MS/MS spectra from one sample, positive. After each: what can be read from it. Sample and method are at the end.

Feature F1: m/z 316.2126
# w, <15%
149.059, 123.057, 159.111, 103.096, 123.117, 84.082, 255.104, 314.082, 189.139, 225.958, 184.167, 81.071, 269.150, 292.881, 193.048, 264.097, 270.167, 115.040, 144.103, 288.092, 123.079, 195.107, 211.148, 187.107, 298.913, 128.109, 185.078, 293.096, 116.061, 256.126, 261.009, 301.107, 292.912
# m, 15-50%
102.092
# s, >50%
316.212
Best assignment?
Ion formula C16H30NO5+; adduct and structure open. A better scan would help confirm this. Retention time: 134 s.

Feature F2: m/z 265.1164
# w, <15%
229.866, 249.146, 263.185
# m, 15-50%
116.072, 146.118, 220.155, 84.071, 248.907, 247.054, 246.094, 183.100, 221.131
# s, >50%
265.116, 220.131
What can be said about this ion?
Tentative composition C13H17N2O4+. A better scan would help confirm this. Retention time: 136 s.

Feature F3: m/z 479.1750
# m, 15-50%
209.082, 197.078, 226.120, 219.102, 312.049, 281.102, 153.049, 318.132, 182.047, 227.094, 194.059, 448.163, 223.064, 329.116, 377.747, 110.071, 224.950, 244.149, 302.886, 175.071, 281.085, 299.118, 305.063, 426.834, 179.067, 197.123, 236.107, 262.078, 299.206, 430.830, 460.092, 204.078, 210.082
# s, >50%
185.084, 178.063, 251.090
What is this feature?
Tentative composition C20H31O13+. Much of the strong signal is not assigned to this ion. Retention time: 137 s.

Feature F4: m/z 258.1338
# w, <15%
215.088
# m, 15-50%
102.055 [C4H8NO2+], 127.103, 247.029, 83.084 [C6H11+], 240.123 [C12H18NO4+ (loss of H2O)], 111.082 [C7H11O+], 228.123 [C11H18NO4+ (loss of CH2O)], 123.083, 95.081, 128.109 [C7H14NO+], 111.068, 133.070, 184.179, 202.148, 83.072, 103.092, 201.116, 131.047, 185.172, 124.008, 130.051 [C5H8NO3+], 137.924, 149.062, 203.112, 111.099, 162.072
# s, >50%
202.108 [C9H16NO4+ (loss of C3H4O)], 123.119 [C9H15+], 102.091 [C5H12NO+], 258.134 [C12H20NO5+ precursor], 148.060 [C5H10NO4+], 193.134
What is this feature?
Tentative composition C12H20NO5+. Estimated probability 0.56. Retention time: 140 s.
Structure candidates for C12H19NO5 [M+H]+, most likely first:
  2-[[(E)-hept-5-enoyl]amino]pentanedioic acid, CC=CCCCC(=O)NC(CCC(=O)O)C(=O)O: 19%
  2-(hept-6-enoylamino)pentanedioic acid, C=CCCCCC(=O)NC(CCC(=O)O)C(=O)O: 14%
  2-[[(E)-hept-2-enoyl]amino]pentanedioic acid, CCCCC=CC(=O)NC(CCC(=O)O)C(=O)O: 9%
  something else: 58%

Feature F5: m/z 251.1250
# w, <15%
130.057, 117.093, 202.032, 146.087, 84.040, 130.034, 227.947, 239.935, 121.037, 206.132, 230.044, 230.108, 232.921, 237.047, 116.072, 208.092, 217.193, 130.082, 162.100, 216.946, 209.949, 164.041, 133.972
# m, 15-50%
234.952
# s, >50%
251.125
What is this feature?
Tentative composition C12H20NaO4+. A better scan would help confirm this. Retention time: 143 s.

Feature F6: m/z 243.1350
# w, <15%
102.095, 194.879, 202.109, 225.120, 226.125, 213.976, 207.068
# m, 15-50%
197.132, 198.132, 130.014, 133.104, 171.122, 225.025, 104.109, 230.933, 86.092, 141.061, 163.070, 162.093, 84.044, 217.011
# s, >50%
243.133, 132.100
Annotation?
Tentative composition C11H19N2O4+. Retention time: 143 s.

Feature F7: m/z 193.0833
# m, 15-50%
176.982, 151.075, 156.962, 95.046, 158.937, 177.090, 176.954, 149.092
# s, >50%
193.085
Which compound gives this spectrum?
Tentative composition C9H14NaO3+. A better scan would help confirm this. Retention time: 147 s.

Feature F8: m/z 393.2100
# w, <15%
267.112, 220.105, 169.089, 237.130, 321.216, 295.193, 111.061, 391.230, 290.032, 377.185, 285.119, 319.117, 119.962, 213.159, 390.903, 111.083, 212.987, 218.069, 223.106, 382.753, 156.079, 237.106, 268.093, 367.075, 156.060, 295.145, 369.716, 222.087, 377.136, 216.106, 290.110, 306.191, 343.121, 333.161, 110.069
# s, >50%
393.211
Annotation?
Tentative composition C16H34NaO9+. Another ion of the same compound would help confirm this. Retention time: 148 s.

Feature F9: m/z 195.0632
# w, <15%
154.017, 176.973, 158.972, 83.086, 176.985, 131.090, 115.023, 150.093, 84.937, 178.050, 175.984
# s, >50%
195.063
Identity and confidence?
Ion formula C8H12NaO4+; adduct and structure open. Another ion of the same compound would help confirm this. Retention time: 150 s.

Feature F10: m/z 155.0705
# m, 15-50%
83.014 [C4H3O2+ (loss of C4H8O)], 101.026, 110.017, 81.069 [C6H9+ (loss of C2H2O3)], 85.062, 109.066 [C7H9O+ (loss of CH2O2)], 119.089, 133.977, 128.057
# s, >50%
127.077 [C7H11O2+ (loss of CO)], 155.071 [C8H11O3+ precursor]
Best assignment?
C8H11O3+; most likely C8H10O3 as [M+H]+. No structure assigned. Estimated probability 0.83. Retention time: 151 s.
Structure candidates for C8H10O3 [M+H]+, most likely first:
  5-ethylidene-3,3-dimethyloxolane-2,4-dione, CC=C1OC(=O)C(C)(C)C1=O: 20%
  2,5-dimethyl-4-oxohexa-2,5-dienoic acid, C=C(C)C(=O)C=C(C)C(=O)O: 7%
  2-acetyl-4,5-dimethylfuran-3-one, CC(=O)C1OC(C)=C(C)C1=O: 7%
  something else: 66%

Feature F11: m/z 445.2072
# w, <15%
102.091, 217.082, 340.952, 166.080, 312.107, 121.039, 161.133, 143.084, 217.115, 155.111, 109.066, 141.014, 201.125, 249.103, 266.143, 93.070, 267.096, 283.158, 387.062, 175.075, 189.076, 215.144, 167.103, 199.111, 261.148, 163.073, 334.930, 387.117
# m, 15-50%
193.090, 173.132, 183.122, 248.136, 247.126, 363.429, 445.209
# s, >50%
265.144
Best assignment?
Ion formula C21H33O10+; adduct and structure open. A better scan would help confirm this. Retention time: 152 s.

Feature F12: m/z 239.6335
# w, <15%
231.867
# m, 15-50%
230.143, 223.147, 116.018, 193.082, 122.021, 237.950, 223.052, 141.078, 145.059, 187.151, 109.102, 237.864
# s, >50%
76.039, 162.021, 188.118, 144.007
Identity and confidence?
No confident formula. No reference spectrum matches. Retention time: 153 s.

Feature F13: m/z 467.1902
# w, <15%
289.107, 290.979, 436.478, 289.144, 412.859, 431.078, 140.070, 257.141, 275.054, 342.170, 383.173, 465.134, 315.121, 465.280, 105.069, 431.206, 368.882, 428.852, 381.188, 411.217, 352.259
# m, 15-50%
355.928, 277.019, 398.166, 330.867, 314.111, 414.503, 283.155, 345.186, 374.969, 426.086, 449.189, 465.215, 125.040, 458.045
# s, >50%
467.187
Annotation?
Ion formula C21H32NaO10+; adduct and structure open. Another ion of the same compound would help confirm this. Retention time: 153 s.

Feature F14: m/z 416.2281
# w, <15%
202.109 [C9H16NO4+], 159.065 [C7H11O4+], 284.188 [C15H26NO4+], 408.496, 253.091 [C9H17O8+], 269.082, 238.106 [C12H16NO4+], 385.938, 298.194, 248.054, 350.076, 111.081 [C7H11O+], 160.067, 175.118, 354.685, 218.133, 242.147, 270.128, 296.063, 335.097, 373.136, 111.116 [C8H15+], 390.419, 285.199, 282.857, 217.123 [C14H17O2+], 414.215, 278.217, 375.988, 414.223, 414.325
# m, 15-50%
123.120, 275.163 [C17H23O3+], 176.090 [C7H14NO4+]
# s, >50%
416.230 [C20H34NO8+ precursor], 216.124 [C10H18NO4+]
Identity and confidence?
C20H34NO8+; most likely C20H33NO8 as [M+H]+. No structure assigned. A better scan would help confirm this. Estimated probability 0.92. Retention time: 154 s.
Structure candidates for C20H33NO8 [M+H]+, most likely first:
  COC(=O)CCC(=O)OCCN1C(C)(C)CC(OC(=O)CCC(=O)O)CC1(C)C (in silico): 16%
  something else: 84%

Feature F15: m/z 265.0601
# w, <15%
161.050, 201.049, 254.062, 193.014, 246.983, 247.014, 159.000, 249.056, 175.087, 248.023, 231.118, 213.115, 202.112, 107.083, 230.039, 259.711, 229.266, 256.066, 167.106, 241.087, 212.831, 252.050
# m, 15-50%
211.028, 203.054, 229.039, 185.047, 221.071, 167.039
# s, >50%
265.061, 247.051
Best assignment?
Neutral losses: H2O to 247.051, 2 H2O to 229.039, CO2 to 221.071, 3 H2O to 211.028. No confident formula. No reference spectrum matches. Retention time: 158 s.

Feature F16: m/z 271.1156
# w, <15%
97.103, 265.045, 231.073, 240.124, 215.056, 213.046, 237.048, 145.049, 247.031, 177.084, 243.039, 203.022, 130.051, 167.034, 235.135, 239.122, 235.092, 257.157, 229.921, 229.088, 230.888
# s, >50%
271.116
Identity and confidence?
Tentative composition C11H20NaO6+. Another ion of the same compound would help confirm this. Retention time: 158 s.

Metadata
Source: Homo sapiens
Instrument: maXis
Material: skin swab, armpit
Time: Week 7
Method: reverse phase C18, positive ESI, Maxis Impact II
Clinical group: healthy
Study: Lululemon clothes study
Tags: clothes, beauty
